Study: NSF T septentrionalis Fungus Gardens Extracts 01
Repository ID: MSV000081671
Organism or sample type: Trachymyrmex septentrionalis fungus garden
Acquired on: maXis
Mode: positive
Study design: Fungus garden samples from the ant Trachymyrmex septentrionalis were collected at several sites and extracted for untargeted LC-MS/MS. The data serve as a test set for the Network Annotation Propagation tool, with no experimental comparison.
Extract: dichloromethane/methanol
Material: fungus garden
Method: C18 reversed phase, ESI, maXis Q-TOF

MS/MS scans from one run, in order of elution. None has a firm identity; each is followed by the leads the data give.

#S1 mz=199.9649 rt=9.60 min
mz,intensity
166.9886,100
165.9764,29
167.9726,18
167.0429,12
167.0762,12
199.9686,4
Ion formula probably C7H6NS3+. This scan alone may not settle the call. Much of the strong signal is not assigned to this ion.

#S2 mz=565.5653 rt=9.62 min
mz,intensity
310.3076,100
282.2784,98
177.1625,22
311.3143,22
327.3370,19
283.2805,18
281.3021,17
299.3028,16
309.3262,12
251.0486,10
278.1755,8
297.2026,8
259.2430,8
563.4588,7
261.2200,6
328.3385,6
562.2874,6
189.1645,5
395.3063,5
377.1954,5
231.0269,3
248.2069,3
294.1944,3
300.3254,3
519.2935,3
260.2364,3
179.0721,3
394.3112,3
Composition C36H73N2O2+; not identified further. This scan alone may not settle the call.

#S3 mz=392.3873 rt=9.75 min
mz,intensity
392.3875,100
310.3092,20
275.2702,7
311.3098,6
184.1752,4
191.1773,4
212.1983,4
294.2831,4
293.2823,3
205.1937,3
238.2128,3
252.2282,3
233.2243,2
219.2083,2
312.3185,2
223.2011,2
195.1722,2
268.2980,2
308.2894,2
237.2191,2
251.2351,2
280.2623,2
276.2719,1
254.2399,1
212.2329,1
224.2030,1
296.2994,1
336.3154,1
Ion formula probably C26H50NO+. This scan alone may not settle the call.

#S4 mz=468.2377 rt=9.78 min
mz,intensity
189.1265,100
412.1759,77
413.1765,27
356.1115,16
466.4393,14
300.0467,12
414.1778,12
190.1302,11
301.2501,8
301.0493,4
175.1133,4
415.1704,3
Ion formula probably C27H34NO6+. This scan alone may not settle the call. Confidence 0.78.
Assigned peaks: 189.1265: C13H17O+ | 356.1115: C19H18NO6+ | 412.1759: C23H26NO6+

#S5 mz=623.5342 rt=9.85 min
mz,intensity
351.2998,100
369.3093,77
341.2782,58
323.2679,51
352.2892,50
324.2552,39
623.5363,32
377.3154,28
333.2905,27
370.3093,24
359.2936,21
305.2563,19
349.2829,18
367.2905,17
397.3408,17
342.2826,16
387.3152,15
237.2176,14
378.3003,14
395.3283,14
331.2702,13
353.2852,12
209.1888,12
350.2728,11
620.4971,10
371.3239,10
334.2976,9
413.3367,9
C37H71N2O5+; most likely C37H70N2O5 as [M+H]+. No structure assigned. Confidence 0.70.
Possible structures for C37H70N2O5 [M+H]+ (probability): CCCCCCC=CCCCCCCCC(=O)OC(CCCCCCCC)CCCCCCC(=O)NC(CCCN)C(=O)O (0.16) | CCCCCCCCC=CCCCCCCCC(=O)OC(CCCCCC)CCCCCCC(=O)NC(CCCN)C(=O)O (0.07) | none of these (0.77)
Assigned peaks: 209.1888: C14H25O+ | 323.2679: C19H35N2O2+ | 324.2552: C22H32N2+• | 333.2905: C21H37N2O+ | 341.2782: C19H37N2O3+ | 351.2998: C21H39N2O2+ | 369.3093: C21H41N2O3+ | 377.3154: C23H41N2O2+ | 378.3003: C23H40NO3+ | 395.3283: C23H43N2O3+ | 397.3408: C23H45N2O3+ | 413.3367: C23H45N2O4+ | 623.5363: precursor

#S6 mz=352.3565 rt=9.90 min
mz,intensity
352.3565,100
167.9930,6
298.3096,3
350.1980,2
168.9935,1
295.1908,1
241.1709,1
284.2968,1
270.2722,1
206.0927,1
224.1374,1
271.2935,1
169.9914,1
Ion formula probably C23H46NO+. This scan alone may not settle the call.

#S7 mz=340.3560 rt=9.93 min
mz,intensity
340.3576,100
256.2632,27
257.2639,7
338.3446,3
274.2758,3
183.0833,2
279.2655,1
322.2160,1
Composition C22H46NO+; not identified further. This scan alone may not settle the call. Confidence 0.90.
Assigned peaks: 256.2632: C16H34NO+ | 340.3576: precursor

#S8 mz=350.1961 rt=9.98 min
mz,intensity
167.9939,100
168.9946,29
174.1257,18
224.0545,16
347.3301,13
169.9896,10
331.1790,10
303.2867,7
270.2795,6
C20H32NS2+; most likely C20H31NS2 as [M+H]+. No structure assigned. Class: Benzothiazoles. This scan alone may not settle the call. Confidence 0.81.
Possible structures for C20H31NS2 [M+H]+ (probability): CCCCCCCCCCCCCSc1nc2ccccc2s1 (in silico) (0.12) | none of these (0.88)
Assigned peaks: 167.9939: C7H6NS2+

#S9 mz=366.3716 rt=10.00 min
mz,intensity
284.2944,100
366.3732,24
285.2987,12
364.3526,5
[M+H]+ of C24H47NO; a weak lead is N-cyclohexyloctadecanamide, CCCCCCCCCCCCCCCCCC(=O)NC1CCCCC1 or something close to it. Confidence 0.65.
Possible structures for C24H47NO [M+H]+ (probability): N-cyclohexyloctadecanamide, CCCCCCCCCCCCCCCCCC(=O)NC1CCCCC1 (0.65) | none of these (0.35)
Assigned peaks: 284.2944: C18H38NO+ | 366.3732: precursor

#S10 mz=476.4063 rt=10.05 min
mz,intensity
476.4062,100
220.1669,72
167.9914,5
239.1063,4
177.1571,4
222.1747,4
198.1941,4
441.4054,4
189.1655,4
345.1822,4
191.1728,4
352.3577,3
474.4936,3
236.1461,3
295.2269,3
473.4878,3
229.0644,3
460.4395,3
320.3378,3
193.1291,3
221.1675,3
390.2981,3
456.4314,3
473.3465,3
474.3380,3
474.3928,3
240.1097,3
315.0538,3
C28H55NNaO3+; most likely C28H55NO3 as [M+Na]+. No structure assigned. This ion alone may not settle the call. Confidence 0.72.
Assigned peaks: 220.1669: C12H23NNaO+ | 295.2269: C18H31O3+ | 352.3577: C23H46NO+ | 476.4062: precursor

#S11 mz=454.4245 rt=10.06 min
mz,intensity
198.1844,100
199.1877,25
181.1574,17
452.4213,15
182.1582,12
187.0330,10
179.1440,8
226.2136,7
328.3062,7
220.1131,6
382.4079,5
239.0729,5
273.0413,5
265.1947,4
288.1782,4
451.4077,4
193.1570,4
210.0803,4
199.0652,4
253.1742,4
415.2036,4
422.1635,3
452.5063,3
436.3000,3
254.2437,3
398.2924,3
C28H56NO3+; most likely C28H55NO3 as [M+H]+. No structure assigned. Confidence 0.77.
Possible structures for C28H55NO3 [M+H]+ (probability): 12-(hexadecanoylamino)dodecanoic acid, CCCCCCCCCCCCCCCC(=O)NCCCCCCCCCCCC(=O)O (0.38) | none of these (0.62)
Assigned peaks: 198.1844: C12H24NO+

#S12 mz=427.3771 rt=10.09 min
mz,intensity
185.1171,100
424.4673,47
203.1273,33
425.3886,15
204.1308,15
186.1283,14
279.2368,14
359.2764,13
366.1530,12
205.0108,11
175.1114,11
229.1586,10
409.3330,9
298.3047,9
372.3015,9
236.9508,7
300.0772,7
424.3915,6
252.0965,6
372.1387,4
C26H51O4+; most likely C26H50O4 as [M+H]+. No structure assigned. Class: Fatty Acyls. Confidence 0.83.
Possible structures for C26H50O4 [M+H]+ (probability): Dioctyl sebacate, CCCCCCCCOC(=O)CCCCCCCCC(=O)OCCCCCCCC (0.39) | bis (2ethylhexyl) sebacate, CCCCC(CC)COC(=O)CCCCCCCCC(=O)OCC(CC)CCCC (0.07) | none of these (0.54)
Assigned peaks: 175.1114: C12H15O+ | 185.1171: C10H17O3+ | 203.1273: C10H19O4+

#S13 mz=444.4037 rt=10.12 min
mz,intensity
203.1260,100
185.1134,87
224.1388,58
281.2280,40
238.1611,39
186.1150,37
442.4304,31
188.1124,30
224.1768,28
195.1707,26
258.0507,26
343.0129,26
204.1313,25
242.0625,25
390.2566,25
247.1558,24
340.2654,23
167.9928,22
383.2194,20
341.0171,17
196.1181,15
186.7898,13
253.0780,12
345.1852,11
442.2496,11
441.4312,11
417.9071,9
Ion formula probably C26H54NO4+.

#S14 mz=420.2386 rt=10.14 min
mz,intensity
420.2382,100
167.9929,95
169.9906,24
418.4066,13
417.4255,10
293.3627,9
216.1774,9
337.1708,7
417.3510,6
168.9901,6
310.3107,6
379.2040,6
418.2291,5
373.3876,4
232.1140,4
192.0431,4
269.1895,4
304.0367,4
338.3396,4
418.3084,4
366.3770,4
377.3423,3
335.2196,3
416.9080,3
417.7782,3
Ion formula probably C23H34NO6+. This scan alone may not settle the call. Confidence 0.77.
Assigned peaks: 269.1895: C19H25O+ | 420.2382: precursor

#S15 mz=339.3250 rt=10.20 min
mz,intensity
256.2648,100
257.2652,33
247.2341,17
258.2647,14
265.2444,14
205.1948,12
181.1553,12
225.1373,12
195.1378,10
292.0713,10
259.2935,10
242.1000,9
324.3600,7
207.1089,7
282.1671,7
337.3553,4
Ion formula probably C22H43O2+. This scan alone may not settle the call. Much of the strong signal is not assigned to this ion.

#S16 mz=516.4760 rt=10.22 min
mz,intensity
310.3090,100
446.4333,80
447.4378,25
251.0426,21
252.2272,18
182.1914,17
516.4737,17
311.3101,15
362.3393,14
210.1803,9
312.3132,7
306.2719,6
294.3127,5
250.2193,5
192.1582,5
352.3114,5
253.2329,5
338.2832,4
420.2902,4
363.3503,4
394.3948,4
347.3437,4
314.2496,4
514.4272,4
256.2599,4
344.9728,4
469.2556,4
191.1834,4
Ion formula probably C34H62NO2+. This scan alone may not settle the call. Confidence 0.79.
Assigned peaks: 310.3090: C20H40NO+ | 446.4333: C30H56NO+ | 516.4737: precursor

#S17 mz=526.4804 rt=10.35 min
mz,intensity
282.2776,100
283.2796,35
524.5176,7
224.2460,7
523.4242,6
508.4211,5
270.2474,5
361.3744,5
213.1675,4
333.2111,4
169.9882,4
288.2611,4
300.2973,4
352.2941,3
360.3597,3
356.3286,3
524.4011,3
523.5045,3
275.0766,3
Ion formula probably C32H64NO4+. This scan alone may not settle the call. Confidence 0.81.
Assigned peaks: 282.2776: C18H36NO+

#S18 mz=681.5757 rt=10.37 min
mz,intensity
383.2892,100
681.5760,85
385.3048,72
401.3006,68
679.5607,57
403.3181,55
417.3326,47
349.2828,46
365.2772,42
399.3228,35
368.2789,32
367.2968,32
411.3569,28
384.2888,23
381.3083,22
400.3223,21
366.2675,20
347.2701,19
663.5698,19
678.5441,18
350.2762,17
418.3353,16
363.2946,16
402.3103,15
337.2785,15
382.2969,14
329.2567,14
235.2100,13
Ion formula probably C40H77N2O6+. This scan alone may not settle the call. Confidence 0.80.
Possible structures for C40H76N2O6 [M+H]+ (probability): CCCCCCCCCCCCCC(CC(=O)NC(CCCN)C(=O)O)OC(=O)C(O)CCCCCCCCC1CC1CCCCCC (0.13) | CCCCCCCCCCCCCC(CC(=O)NC(CCCN)C(=O)O)OC(=O)CC(O)CCCCCCCC1CC1CCCCCC (0.04) | none of these (0.83)
Assigned peaks: 347.2701: C21H35N2O2+ | 366.2675: C24H34N2O+• | 367.2968: C21H39N2O3+ | 368.2789: C21H38NO4+ | 383.2892: C21H39N2O4+ | 385.3048: C21H41N2O4+ | 399.3228: C22H43N2O4+ | 401.3006: C21H41N2O5+ | 403.3181: C21H43N2O5+ | 411.3569: C24H47N2O3+ | 417.3326: C22H45N2O5+ | 681.5760: precursor

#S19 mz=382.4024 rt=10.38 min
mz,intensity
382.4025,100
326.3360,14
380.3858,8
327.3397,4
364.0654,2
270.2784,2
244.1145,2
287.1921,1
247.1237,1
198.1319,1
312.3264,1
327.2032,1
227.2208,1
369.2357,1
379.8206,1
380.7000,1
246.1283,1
Ion formula probably C25H52NO+. This scan alone may not settle the call.
